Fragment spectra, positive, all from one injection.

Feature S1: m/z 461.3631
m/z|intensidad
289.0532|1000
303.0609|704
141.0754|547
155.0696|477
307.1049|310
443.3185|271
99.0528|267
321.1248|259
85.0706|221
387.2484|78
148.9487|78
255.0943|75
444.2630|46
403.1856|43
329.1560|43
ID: Composition C29H49O4+; not identified further. A better scan would help confirm this. Much of the strong signal is not assigned to this ion. RT 86.9 min.

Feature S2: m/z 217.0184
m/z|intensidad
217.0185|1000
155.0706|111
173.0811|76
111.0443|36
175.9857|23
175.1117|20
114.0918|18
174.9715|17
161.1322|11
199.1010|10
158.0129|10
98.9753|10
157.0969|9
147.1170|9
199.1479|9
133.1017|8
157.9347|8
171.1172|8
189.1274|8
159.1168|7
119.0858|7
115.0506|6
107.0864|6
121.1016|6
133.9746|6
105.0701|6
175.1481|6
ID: Precursor loses C3H6 to 174.9715. Low-mass fragments fit 111.0443 C6H7O2+. RT 87.0 min.

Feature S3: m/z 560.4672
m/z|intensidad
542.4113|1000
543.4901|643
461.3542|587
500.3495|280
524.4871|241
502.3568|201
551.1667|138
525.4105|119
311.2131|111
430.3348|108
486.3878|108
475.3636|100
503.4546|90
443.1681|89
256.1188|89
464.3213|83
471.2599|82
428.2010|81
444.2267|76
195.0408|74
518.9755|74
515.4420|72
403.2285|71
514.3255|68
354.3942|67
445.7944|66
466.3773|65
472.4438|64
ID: Tentative composition C35H62NO4+. A better scan would help confirm this. RT 87.0 min.

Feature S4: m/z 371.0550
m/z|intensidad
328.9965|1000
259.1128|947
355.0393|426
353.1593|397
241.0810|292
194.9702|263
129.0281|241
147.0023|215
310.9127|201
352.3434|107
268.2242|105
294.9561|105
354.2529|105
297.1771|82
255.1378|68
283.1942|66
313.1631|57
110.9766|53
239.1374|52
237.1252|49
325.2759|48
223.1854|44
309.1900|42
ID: Likely metal adduct ion. A better scan would help confirm this. (p = 0.76). RT 87.1 min.

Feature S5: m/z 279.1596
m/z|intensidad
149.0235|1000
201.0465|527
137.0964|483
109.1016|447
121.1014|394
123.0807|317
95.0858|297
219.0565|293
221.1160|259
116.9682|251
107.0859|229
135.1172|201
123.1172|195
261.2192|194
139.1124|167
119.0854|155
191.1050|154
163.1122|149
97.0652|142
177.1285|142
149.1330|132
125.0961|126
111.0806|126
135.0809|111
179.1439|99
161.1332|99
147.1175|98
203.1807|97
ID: Ion C16H23O4+, likely [M+H]+ of C16H22O4; structure open. Likely class: Benzene and substituted derivatives. (p = 0.84). RT 87.2 min.
Assigned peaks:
  m/z 179.1439 C12H19O+
  m/z 177.1285 C12H17O+
  m/z 163.1122 C11H15O+
  m/z 161.1332 C12H17+
  m/z 149.1330 C11H17+
  m/z 149.0235 C8H5O3+
  m/z 147.1175 C11H15+
  m/z 139.1124 C9H15O+
  m/z 137.0964 C9H13O+
  m/z 135.1172 C10H15+
  m/z 135.0809 C9H11O+
  m/z 125.0961 C8H13O+
  m/z 123.1172 C9H15+
  m/z 123.0807 C8H11O+
  m/z 121.1014 C9H13+
  m/z 119.0854 C9H11+
  m/z 111.0806 C7H11O+
  m/z 109.1016 C8H13+
  m/z 107.0859 C8H11+
  m/z 97.0652 C6H9O+
  m/z 95.0858 C7H11+
Ranked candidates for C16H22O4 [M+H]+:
  Dibutyl phthalate, CCCCOC(=O)c1ccccc1C(=O)OCCCC (0.20)
  Diisobutyl phthalate, CC(C)COC(=O)c1ccccc1C(=O)OCC(C)C (0.07)
  MEHP, CCCCC(CC)COC(=O)c1ccccc1C(=O)O (0.04)
  Octyl hydrogen phthalate, CCCCCCCCOC(=O)c1ccccc1C(=O)O (0.03)
  none of these (0.66)

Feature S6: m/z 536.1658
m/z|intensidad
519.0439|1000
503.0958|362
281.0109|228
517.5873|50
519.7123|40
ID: Likely siloxane background ion. A better scan would help confirm this. (p = 0.93). RT 87.3 min.

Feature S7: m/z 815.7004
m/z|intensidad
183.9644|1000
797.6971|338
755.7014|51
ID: Composition C47H96N2O6P+; not identified further. A better scan would help confirm this. Much of the strong signal is not assigned to this ion. RT 87.4 min.

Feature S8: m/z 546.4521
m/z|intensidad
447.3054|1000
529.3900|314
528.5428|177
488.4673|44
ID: Tentative composition C34H60NO4+. A better scan would help confirm this. Much of the strong signal is not assigned to this ion. RT 87.5 min.

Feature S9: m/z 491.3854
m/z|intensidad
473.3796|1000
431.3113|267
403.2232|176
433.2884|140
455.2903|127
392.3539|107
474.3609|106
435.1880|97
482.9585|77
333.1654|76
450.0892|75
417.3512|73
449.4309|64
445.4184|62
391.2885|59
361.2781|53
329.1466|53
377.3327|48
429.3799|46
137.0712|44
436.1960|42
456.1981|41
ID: Tentative composition C29H51N2O4+. A better scan would help confirm this. RT 87.8 min.

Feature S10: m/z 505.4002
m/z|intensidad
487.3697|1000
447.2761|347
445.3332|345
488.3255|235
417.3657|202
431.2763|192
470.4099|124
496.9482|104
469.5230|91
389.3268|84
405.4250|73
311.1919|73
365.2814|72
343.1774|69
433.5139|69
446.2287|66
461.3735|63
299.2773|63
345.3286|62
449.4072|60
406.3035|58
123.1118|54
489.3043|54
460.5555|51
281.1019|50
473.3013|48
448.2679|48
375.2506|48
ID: Tentative composition C30H53N2O4+. A better scan would help confirm this. RT 87.9 min.

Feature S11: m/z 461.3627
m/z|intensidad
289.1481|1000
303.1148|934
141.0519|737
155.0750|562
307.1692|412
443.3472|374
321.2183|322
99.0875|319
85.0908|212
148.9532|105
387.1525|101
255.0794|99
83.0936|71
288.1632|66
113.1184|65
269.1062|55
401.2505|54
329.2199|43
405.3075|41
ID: Tentative composition C29H49O4+. A better scan would help confirm this. Much of the strong signal is not assigned to this ion. RT 87.9 min.

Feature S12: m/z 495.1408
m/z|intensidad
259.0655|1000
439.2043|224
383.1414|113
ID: Formula candidates: C23H28O10P+, score 0.12. RT 88.0 min.

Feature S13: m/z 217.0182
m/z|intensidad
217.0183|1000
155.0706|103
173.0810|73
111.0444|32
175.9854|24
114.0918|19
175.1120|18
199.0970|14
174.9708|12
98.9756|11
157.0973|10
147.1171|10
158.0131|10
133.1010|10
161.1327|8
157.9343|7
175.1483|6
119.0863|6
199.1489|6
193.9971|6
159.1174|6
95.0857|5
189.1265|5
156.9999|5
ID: Precursor loses C3H6 to 174.9708. Low-mass fragments fit 111.0444 C6H7O2+. RT 88.0 min.

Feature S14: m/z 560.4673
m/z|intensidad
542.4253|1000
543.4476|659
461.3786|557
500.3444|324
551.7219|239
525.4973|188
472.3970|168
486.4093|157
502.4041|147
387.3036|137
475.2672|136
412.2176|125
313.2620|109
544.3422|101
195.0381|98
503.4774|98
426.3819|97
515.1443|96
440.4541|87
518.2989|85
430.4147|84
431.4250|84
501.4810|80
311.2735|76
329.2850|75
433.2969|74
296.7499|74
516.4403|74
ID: Tentative composition C35H62NO4+. RT 88.1 min.

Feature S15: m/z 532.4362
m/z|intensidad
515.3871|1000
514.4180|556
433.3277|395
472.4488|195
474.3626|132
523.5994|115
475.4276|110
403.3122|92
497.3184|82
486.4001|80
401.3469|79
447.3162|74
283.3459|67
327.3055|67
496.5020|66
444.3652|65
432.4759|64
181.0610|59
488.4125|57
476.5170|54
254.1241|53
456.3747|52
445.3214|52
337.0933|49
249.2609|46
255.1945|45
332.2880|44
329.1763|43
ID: Tentative composition C33H58NO4+. RT 88.2 min.

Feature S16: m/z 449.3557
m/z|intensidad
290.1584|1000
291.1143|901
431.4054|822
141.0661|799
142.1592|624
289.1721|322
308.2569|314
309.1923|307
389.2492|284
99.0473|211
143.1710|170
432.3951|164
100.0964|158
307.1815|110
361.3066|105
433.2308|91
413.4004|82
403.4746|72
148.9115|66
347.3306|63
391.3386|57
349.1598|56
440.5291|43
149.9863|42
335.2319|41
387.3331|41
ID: Low-mass fragments fit 142.1592 C9H20N+, 141.0661 C6H9N2O2+. RT 88.4 min.

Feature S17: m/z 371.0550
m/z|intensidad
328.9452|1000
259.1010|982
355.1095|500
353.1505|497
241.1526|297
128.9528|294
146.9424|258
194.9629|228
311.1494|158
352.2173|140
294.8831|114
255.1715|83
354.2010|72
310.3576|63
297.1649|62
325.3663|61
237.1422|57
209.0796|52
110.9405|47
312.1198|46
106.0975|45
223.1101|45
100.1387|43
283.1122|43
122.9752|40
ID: Likely metal adduct ion. A better scan would help confirm this. (p = 0.74). RT 88.4 min.

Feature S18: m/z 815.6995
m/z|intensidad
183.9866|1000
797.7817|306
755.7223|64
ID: Tentative composition C47H96N2O6P+. RT 88.5 min.

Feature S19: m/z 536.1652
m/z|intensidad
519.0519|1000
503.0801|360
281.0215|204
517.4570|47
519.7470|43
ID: Likely siloxane background ion. A better scan would help confirm this. (p = 0.93). RT 88.5 min.

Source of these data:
Sample origin: Mus musculus
Mass spectrometer: LTQ Orbitrap Velos Pro
Preparation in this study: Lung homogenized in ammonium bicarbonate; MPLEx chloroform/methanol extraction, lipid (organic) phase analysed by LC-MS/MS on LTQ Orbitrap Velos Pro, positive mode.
Sample metadata: material: lung; time: 2 days; method: lipidomics LC-MS/MS positive mode, LTQ Orbitrap Velos Pro
Data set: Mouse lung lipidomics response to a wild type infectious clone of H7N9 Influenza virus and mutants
